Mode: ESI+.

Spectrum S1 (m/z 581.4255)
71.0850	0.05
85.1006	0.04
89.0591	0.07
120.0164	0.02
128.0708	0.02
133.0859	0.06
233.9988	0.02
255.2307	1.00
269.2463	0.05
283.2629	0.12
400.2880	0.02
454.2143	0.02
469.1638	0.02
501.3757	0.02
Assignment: [M+H]+ of C30H60O10; a weak lead is CCCCCCCCCCCCCC(=O)OCCOCCOCCOCCOCCOCCOCCOCCO or something close to it. Estimated probability 0.63. Observed at 10.4 min.
Candidates for C30H60O10 [M+H]+, with the chance of each: CCCCCCCCCCCCCC(=O)OCCOCCOCCOCCOCCOCCOCCOCCO, p=0.63 | other, p=0.37
Peak assignments: m/z 269.2463 C17H33O2+ | m/z 255.2307 C16H31O2+ | m/z 89.0591 C4H9O2+ | m/z 71.0850 C5H11+

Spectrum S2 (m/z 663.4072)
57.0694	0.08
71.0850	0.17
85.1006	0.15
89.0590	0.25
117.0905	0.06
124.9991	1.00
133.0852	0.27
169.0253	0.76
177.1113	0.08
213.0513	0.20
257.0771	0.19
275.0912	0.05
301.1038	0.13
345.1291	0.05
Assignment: [M+H]+ of C30H63O13P; a weak lead is CCCCCCCCCCCCOCCOCCOCCOCCOCCOCCOCCOCCOCCOP(=O)(O)O or something close to it. Likely class: Organic phosphoric acids and derivatives. Estimated probability 0.53. Observed at 9.3 min.
Candidates for C30H63O13P [M+H]+, with the chance of each: CCCCCCCCCCCCOCCOCCOCCOCCOCCOCCOCCOCCOCCOP(=O)(O)O, p=0.53 | other, p=0.47
Peak assignments: m/z 345.1291 C12H26O9P+ | m/z 301.1038 C10H22O8P+ | m/z 257.0771 C8H18O7P+ | m/z 213.0513 C6H14O6P+ | m/z 169.0253 C4H10O5P+ | m/z 124.9991 C2H6O4P+ | m/z 117.0905 C6H13O2+ | m/z 89.0590 C4H9O2+ | m/z 85.1006 C6H13+ | m/z 71.0850 C5H11+ | m/z 57.0694 C4H9+

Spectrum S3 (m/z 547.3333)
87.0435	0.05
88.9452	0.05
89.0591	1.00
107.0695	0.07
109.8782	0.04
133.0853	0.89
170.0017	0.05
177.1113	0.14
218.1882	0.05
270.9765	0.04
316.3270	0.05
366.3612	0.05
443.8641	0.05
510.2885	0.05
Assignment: Likely dodecaethylene glycol, OCCOCCOCCOCCOCCOCCOCCOCCOCCOCCOCCOCCO (C24H50O13, [M+H]+). Likely class: Organooxygen compounds. Estimated probability 0.81. Observed at 15.0 min.
Candidates for C24H50O13 [M+H]+, with the chance of each: dodecaethylene glycol, OCCOCCOCCOCCOCCOCCOCCOCCOCCOCCOCCOCCO, p=0.81 | other, p=0.19
Peak assignments: m/z 107.0695 C4H11O3+ (*OCCOCCO) | m/z 89.0591 C4H9O2+ (*CCOCCO) | m/z 87.0435 C4H7O2+

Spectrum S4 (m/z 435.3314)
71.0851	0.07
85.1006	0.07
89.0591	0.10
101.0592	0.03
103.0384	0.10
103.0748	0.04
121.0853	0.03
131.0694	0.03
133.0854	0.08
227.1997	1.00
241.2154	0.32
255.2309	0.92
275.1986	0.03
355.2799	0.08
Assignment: Ion formula probably C23H47O7+. Estimated probability 0.51. Observed at 10.0 min.
Peak assignments: m/z 255.2309 C16H31O2+ | m/z 241.2154 C15H29O2+ | m/z 227.1997 C14H27O2+ | m/z 103.0384 C4H7O3+ | m/z 89.0591 C4H9O2+ | m/z 85.1006 C6H13+ | m/z 71.0851 C5H11+

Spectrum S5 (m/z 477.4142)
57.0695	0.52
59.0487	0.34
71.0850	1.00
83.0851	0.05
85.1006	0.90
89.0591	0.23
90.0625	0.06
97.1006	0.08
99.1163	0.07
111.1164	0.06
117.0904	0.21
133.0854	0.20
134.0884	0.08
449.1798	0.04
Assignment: Ion formula probably C27H57O6+. Estimated probability 0.53. Observed at 11.4 min.
Candidates for C27H56O6 [M+H]+, with the chance of each: CCCCCCCCCCCCCCOCC(C)OCC(C)OCC(C)OCCOCCO, p=0.06 | CCCCCCCCCCCCOCC(C)OCC(C)OCC(C)OCC(C)OCC(C)O (in silico), p=0.05 | CCCCCCCCCCCCCOCC(C)OCC(C)OCC(C)OCC(C)OCCO (in silico), p=0.04 | other, p=0.85
Peak assignments: m/z 117.0904 C6H13O2+ | m/z 111.1164 C8H15+ | m/z 99.1163 C7H15+ | m/z 97.1006 C7H13+ | m/z 85.1006 C6H13+ | m/z 83.0851 C6H11+ | m/z 71.0850 C5H11+ | m/z 59.0487 C3H7O+ | m/z 57.0695 C4H9+

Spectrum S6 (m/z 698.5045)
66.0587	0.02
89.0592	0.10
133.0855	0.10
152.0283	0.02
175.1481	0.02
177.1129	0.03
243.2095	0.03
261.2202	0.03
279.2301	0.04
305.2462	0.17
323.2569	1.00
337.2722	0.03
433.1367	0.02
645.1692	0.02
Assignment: Low-mass fragments fit 89.0592 C4H9O2+. Observed at 9.1 min.

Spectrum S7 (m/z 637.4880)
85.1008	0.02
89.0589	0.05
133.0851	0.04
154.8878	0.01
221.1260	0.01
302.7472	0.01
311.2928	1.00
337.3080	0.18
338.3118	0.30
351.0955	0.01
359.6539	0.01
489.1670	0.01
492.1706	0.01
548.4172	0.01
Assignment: [M+H]+ of C34H68O10; a weak lead is CCCCCCCCCCCCCCCCCC(=O)OCCOCCOCCOCCOCCOCCOCCOCCO or something close to it. Likely class: Fatty Acyls. Estimated probability 0.57. Observed at 11.2 min.
Candidates for C34H68O10 [M+H]+, with the chance of each: CCCCCCCCCCCCCCCCCC(=O)OCCOCCOCCOCCOCCOCCOCCOCCO, p=0.57 | other, p=0.43
Peak assignments: m/z 337.3080 C22H41O2+ | m/z 311.2928 C20H39O2+

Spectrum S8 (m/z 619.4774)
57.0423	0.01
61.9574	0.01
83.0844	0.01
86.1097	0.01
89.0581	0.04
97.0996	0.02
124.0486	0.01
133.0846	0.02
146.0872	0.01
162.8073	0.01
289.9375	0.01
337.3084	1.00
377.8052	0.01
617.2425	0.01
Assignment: Ion formula probably C34H67O9+. Estimated probability 0.66. Observed at 11.2 min.
Peak assignments: m/z 337.3084 C22H41O2+

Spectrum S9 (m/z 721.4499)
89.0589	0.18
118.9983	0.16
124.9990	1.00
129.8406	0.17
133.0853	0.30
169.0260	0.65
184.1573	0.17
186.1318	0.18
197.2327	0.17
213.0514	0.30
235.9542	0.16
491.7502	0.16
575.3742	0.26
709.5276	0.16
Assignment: Low-mass fragments fit 89.0589 C4H9O2+. Observed at 9.5 min.

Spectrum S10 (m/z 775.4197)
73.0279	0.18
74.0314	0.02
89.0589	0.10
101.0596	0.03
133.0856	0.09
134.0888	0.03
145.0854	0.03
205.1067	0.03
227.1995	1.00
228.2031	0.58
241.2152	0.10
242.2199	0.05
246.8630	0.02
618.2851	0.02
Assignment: Low-mass fragments fit 89.0589 C4H9O2+, 73.0279 C3H5O2+. Observed at 10.0 min.

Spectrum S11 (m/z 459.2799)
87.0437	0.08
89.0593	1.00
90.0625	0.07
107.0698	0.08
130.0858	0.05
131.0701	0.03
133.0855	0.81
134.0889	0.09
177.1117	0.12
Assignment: Likely decaethylene glycol, OCCOCCOCCOCCOCCOCCOCCOCCOCCOCCO (C20H42O11, [M+H]+). Likely class: Organooxygen compounds. Estimated probability 0.71. Observed at 8.8 min.
Candidates for C20H42O11 [M+H]+, with the chance of each: decaethylene glycol, OCCOCCOCCOCCOCCOCCOCCOCCOCCOCCO, p=0.71 | other, p=0.29
Peak assignments: m/z 107.0698 C4H11O3+ (*OCCOCCO) | m/z 89.0593 C4H9O2+ (*CCOCCO) | m/z 87.0437 C4H7O2+

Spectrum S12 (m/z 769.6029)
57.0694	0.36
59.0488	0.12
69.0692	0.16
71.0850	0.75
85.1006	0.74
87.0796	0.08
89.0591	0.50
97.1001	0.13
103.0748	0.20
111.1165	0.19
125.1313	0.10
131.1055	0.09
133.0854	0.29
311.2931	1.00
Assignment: Ion formula probably C41H85O12+. Estimated probability 0.61. Observed at 11.1 min.
Peak assignments: m/z 311.2931 C20H39O2+ | m/z 131.1055 C7H15O2+ | m/z 125.1313 C9H17+ | m/z 111.1165 C8H15+ | m/z 103.0748 C5H11O2+ | m/z 97.1001 C7H13+ | m/z 87.0796 C5H11O+ | m/z 85.1006 C6H13+ | m/z 71.0850 C5H11+ | m/z 69.0692 C5H9+ | m/z 59.0488 C3H7O+ | m/z 57.0694 C4H9+

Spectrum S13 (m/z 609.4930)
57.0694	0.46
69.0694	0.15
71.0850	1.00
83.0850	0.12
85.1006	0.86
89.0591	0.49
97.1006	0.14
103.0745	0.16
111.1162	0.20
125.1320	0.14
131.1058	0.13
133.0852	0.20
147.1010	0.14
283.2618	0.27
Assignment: [M+H]+ of C33H68O9; a weak lead is CCCCCCCCCCCCOCC(C)OCC(C)OCC(C)OCC(C)OCC(C)OCCOCCOCCO or something close to it. Likely class: Organooxygen compounds. Estimated probability 0.52. Observed at 10.8 min.
Candidates for C33H68O9 [M+H]+, with the chance of each: CCCCCCCCCCCCOCC(C)OCC(C)OCC(C)OCC(C)OCC(C)OCCOCCOCCO, p=0.36 | other, p=0.64
Peak assignments: m/z 283.2618 C18H35O2+ | m/z 147.1010 C7H15O3+ | m/z 131.1058 C7H15O2+ | m/z 125.1320 C9H17+ | m/z 111.1162 C8H15+ | m/z 103.0745 C5H11O2+ | m/z 97.1006 C7H13+ | m/z 85.1006 C6H13+ | m/z 83.0850 C6H11+ | m/z 71.0850 C5H11+ | m/z 69.0694 C5H9+ | m/z 57.0694 C4H9+

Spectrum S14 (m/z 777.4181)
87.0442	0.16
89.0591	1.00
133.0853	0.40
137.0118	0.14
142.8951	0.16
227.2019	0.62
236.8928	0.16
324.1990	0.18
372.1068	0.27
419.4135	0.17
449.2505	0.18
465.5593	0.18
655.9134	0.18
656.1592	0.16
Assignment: Low-mass fragments fit 89.0591 C4H9O2+. Observed at 10.0 min.

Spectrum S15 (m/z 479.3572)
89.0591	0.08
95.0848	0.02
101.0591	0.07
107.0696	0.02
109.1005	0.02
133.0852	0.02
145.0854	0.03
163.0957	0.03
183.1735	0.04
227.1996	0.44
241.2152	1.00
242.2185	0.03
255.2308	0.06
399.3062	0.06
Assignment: Formula candidates: C25H51O8+ (score 0.77, explains 84%). The first would be C25H50O8 as [M+H]+. Under C25H51O8+: peaks explained: 255.2308 C16H31O2+, 241.2152 C15H29O2+, 227.1996 C14H27O2+, 101.0591 C5H9O2+, 89.0591 C4H9O2+. Observed at 10.0 min.

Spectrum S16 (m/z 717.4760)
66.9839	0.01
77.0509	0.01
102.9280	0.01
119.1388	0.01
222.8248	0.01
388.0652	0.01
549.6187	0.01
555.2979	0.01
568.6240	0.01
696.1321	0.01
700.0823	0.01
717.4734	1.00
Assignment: Ion formula probably C36H70NaO12+. This ion alone may not settle the call. Observed at 9.5 min.

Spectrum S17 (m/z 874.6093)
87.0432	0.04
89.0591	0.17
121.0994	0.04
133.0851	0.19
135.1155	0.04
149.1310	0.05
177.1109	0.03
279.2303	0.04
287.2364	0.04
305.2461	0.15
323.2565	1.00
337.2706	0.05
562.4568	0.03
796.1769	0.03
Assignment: Low-mass fragments fit 89.0591 C4H9O2+. Observed at 9.0 min.

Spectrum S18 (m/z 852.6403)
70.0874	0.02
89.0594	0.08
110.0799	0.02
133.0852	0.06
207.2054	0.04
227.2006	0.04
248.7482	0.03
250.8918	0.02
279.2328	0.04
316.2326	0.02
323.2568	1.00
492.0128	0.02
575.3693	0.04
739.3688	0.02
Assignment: Low-mass fragments fit 89.0594 C4H9O2+. Observed at 11.5 min.

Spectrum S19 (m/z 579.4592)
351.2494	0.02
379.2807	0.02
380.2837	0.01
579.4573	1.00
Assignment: Ion formula probably C33H64NaO6+. Estimated probability 0.71. Observed at 13.8 min.
Candidates for C33H64O6 [M+Na]+, with the chance of each: CCCCCCCCCCCCCC(=O)OCC(CO)(CO)COC(=O)CCCCCCCCCCCCC, p=0.15 | other, p=0.85
Peak assignments: m/z 579.4573 C33H64NaO6+ precursor | m/z 379.2807 C21H40NaO4+ | m/z 351.2494 C19H36NaO4+

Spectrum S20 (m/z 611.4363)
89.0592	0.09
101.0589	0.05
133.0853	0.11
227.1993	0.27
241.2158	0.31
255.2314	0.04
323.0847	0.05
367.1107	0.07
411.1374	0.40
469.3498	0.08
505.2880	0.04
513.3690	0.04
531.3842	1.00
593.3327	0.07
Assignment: Low-mass fragments fit 101.0589 C5H9O2+, 89.0592 C4H9O2+. Observed at 9.9 min.

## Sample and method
Source given for the study: environmental samples
MS platform: LTQ Orbitrap Elite
Study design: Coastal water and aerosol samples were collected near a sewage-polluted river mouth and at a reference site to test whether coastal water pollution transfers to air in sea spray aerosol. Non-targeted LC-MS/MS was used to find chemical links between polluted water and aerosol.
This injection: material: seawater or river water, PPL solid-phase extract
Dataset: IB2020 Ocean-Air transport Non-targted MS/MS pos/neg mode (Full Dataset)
